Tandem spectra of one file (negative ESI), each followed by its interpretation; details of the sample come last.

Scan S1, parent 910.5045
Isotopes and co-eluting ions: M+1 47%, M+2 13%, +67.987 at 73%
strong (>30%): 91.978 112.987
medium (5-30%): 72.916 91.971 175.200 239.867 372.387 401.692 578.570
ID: Best ion formula, uncertain: C45H76F3NO12P-. This ion alone may not settle the call. Retention time: 450 s. Energy setting: 27.5.
Peaks: 372.387 C23H50NO2- | 112.987 C4HO4-

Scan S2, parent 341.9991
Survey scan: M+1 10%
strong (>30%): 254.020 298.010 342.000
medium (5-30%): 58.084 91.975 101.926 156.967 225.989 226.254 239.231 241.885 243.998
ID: Tentative formulas, best first: C13H13BrNO5-, score 0.11. Precursor loses CO2 to 298.010. Retention time: 89 s. Energy setting: 27.5.

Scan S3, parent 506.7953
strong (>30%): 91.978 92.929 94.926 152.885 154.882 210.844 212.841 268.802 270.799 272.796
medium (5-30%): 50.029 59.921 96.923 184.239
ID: Likely inorganic or metal-containing ion. The spectrum may be mixed. Retention time: 77 s. Energy setting: 27.5.

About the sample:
MS platform: Thermo Q Exactive Orbitrap
Run type: pooled QC
Sample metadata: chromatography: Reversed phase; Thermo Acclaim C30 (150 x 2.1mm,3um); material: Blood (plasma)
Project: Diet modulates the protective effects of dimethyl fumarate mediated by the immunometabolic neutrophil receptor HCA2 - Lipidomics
